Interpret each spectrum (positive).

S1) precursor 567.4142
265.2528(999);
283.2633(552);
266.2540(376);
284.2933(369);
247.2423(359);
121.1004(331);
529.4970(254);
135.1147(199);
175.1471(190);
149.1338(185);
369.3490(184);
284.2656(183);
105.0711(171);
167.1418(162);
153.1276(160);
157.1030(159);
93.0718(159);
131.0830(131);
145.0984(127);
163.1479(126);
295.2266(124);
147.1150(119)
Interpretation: By mass alone: 163.1479 C12H19+, 153.1276 C10H17O+, 121.1004 C9H13+. Retention time: 10.2 min.

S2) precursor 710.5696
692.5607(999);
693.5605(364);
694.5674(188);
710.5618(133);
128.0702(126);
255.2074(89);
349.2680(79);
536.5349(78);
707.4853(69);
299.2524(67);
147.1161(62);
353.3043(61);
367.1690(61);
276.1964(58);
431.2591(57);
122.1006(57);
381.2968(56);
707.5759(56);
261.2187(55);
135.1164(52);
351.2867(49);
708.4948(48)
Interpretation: Best ion formula, uncertain: C45H76NO5+. Retention time: 10.2 min.
Peaks: 128.0702 C6H10NO2+; 135.1164 C10H15+; 147.1161 C11H15+; 276.1964 C17H26NO2+; 353.3043 C22H41O3+; 692.5607 C45H74NO4+ loss of H2O

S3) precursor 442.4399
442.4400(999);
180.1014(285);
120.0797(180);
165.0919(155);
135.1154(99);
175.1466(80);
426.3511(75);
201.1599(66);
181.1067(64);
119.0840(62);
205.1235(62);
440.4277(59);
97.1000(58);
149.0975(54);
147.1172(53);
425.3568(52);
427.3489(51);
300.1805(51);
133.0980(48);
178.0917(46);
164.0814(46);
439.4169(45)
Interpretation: By mass alone: 147.1172 C11H15+. Retention time: 10.2 min.

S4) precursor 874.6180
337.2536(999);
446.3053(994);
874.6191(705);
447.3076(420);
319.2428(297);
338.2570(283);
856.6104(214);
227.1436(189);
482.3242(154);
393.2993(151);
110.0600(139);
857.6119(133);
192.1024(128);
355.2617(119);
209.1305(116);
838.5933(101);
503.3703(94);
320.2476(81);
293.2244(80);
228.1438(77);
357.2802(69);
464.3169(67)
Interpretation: Mass differences fit H2O to 856.6104, 2 H2O to 838.5933. Retention time: 10.3 min.

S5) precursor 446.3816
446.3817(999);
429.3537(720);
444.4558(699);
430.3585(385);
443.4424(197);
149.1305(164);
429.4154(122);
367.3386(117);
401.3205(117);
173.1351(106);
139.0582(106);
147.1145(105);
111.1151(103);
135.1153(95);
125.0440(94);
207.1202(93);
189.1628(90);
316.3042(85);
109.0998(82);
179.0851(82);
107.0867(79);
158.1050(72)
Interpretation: Mass differences fit NH3 to 429.3537. Retention time: 10.4 min.

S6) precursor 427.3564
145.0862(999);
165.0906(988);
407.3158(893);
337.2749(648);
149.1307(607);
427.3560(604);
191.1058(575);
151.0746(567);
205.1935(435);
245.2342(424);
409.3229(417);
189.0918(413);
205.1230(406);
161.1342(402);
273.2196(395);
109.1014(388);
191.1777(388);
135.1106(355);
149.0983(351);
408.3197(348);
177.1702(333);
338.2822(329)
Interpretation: Best ion formula, uncertain: C29H47O2+. The call may need more than this one scan. Retention time: 10.4 min.

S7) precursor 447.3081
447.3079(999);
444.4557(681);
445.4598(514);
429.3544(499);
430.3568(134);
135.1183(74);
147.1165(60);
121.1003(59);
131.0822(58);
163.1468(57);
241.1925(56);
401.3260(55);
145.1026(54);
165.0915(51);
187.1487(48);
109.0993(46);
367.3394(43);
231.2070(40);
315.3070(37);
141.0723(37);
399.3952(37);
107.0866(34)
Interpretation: By mass alone: 147.1165 C11H15+, 121.1003 C9H13+. Retention time: 10.4 min.

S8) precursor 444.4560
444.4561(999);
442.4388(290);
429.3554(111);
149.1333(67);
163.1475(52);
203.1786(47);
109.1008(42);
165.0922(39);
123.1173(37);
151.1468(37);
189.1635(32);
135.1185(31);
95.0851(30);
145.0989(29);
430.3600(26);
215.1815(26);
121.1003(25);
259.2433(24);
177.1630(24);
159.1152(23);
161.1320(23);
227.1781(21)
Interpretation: Best ion formula, uncertain: C31H58N+. Retention time: 10.4 min.

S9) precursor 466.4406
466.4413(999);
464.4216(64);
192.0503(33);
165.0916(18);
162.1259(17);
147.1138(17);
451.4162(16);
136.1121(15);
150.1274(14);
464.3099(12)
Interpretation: Best ion formula, uncertain: C31H57NNa+. Another ion of the same compound would help confirm this. Retention time: 10.5 min.

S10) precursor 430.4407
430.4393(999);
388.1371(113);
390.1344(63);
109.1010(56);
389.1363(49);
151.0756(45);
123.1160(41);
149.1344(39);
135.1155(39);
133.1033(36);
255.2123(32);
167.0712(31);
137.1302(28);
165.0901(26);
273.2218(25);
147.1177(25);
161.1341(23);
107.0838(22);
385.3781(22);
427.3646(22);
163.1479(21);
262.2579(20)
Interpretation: By mass alone: 163.1479 C12H19+, 123.1160 C9H15+, 109.1010 C8H13+. Retention time: 10.5 min.

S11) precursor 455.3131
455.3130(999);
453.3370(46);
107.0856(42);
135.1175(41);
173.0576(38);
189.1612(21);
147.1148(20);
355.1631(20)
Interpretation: C27H44NaO4+; most likely C27H44O4 as [M+Na]+. No structure assigned. Retention time: 10.6 min.
Chance of each structure for C27H44O4 [M+Na]+: Calcitetrol, C=C1C(=CC=C2CCCC3(C)C2CCC3C(C)CCC(O)C(C)(C)O)CC(O)CC1O: 0.28; none of these: 0.72
Peaks: 107.0856 C8H11+; 135.1175 C10H15+; 173.0576 C9H10NaO2+; 455.3130 C27H44NaO4+ precursor

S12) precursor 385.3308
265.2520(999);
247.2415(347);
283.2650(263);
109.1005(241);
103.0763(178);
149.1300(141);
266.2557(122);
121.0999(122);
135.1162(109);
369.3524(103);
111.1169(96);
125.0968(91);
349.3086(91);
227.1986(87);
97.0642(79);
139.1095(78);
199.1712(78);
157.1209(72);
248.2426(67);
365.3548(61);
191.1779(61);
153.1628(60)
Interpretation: Candidate ion formulas, none certain: C23H45O4+ (score 0.42, explains 40%). By mass alone: 153.1628 C11H21+, 135.1162 C10H15+, 125.0968 C8H13O+, 111.1169 C8H15+, 109.1005 C8H13+. Retention time: 10.7 min.

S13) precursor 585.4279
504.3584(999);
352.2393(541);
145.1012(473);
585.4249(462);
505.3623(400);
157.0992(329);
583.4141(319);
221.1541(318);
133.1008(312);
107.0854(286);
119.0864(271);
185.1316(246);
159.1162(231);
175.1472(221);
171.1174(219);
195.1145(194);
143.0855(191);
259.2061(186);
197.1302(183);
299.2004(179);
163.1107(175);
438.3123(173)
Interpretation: By mass alone: 171.1174 C13H15+, 159.1162 C12H15+, 145.1012 C11H13+, 143.0855 C11H11+, 133.1008 C10H13+, 119.0864 C9H11+, 107.0854 C8H11+. Retention time: 10.7 min.

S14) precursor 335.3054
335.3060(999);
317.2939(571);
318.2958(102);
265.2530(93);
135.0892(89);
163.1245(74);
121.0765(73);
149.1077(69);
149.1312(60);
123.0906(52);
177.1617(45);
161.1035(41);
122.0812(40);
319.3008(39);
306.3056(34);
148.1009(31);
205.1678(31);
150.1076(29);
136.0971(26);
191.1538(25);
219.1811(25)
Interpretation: Candidate ion formulas, none certain: C21H39N2O+ (score 0.95, explains 35%). The first would be C21H38N2O as [M+H]+. If C21H39N2O+: fragments: 317.2939 C21H37N2+, 265.2530 C18H33O+, 191.1538 C12H19N2+, 149.1077 C9H13N2+, 123.0906 C7H11N2+, 121.0765 C7H9N2+. Mass differences fit H2O to 317.2939. Retention time: 10.8 min.

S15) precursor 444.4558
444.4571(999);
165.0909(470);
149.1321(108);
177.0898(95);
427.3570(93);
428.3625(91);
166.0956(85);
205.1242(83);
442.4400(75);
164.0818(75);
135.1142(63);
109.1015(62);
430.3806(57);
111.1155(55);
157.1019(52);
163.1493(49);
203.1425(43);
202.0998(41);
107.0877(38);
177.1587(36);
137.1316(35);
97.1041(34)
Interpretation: By mass alone: 157.1019 C12H13+, 149.1321 C11H17+, 137.1316 C10H17+, 109.1015 C8H13+. Retention time: 10.9 min.

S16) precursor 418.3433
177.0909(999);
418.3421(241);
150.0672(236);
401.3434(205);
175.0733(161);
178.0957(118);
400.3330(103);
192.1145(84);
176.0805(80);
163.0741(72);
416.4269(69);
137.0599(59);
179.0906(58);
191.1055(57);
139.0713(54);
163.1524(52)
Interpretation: Candidate ion formulas, none certain: C25H44N3O2+ (score 0.73, explains 61%); C23H49NO3P+ (score 0.12, explains 57%). The first would be C25H43N3O2 as [M+H]+. If C25H44N3O2+: assigned ions: 400.3330 C25H42N3O+, 177.0909 C11H13O2+, 137.0599 C8H9O2+. Mass differences fit H2O to 400.3330. Retention time: 10.9 min.

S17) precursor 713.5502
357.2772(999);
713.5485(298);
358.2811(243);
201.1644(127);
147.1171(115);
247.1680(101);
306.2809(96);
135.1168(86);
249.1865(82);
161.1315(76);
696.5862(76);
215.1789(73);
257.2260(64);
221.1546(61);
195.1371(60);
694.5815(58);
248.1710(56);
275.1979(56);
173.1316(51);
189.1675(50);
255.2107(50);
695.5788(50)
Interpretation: The ion at 357.2772 would be the monomer if this is a proton-bound dimer. By mass alone: 173.1316 C13H17+, 161.1315 C12H17+, 147.1171 C11H15+, 135.1168 C10H15+. Retention time: 11.0 min.

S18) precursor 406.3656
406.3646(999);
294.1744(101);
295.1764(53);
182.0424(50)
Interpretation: Best ion formula, uncertain: C24H49NNaO2+. Another ion of the same compound would help confirm this. Retention time: 11.1 min.

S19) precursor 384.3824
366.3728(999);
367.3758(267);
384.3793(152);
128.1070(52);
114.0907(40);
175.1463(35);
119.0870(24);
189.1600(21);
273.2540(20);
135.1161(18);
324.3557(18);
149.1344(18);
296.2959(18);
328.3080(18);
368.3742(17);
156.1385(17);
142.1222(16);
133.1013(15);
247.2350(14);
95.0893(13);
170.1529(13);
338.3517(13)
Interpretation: Best ion formula, uncertain: C24H50NO2+. Retention time: 11.1 min.
Peaks: 114.0907 C6H12NO+; 128.1070 C7H14NO+; 366.3728 C24H48NO+ loss of H2O; 384.3793 C24H50NO2+ precursor

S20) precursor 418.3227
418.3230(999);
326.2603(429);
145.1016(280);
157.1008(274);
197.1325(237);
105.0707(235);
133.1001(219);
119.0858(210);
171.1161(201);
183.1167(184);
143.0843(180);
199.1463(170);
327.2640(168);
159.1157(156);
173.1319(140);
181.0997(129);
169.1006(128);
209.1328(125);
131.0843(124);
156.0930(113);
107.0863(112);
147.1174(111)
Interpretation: By mass alone: 173.1319 C13H17+, 171.1161 C13H15+, 169.1006 C13H13+, 157.1008 C12H13+, 147.1174 C11H15+, 145.1016 C11H13+, 119.0858 C9H11+, 107.0863 C8H11+, 105.0707 C8H9+. Retention time: 11.1 min.

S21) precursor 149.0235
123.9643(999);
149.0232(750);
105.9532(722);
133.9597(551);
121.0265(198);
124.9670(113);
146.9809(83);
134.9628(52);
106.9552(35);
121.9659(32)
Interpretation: Likely inorganic or metal-containing ion. A better scan would help confirm this. Retention time: 11.1 min.

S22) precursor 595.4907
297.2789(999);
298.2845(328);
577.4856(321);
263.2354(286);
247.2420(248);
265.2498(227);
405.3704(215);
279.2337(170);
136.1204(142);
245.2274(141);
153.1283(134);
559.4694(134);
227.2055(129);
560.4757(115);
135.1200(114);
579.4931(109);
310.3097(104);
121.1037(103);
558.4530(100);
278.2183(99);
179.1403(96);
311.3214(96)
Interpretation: Best ion formula, uncertain: C36H67O6+. The call may need more than this one scan. Retention time: 11.3 min.
Peaks: 245.2274 C18H29+; 247.2420 C18H31+; 263.2354 C18H31O+; 297.2789 C19H37O2+; 405.3704 C27H49O2+; 559.4694 C36H63O4+ loss of 2 H2O; 577.4856 C36H65O5+ loss of H2O

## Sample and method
Organism: Homo sapiens
Acquired on: maXis
Study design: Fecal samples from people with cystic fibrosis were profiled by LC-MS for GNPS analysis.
Material: feces
Clinical group: cystic fibrosis
Study: CF Fecal study
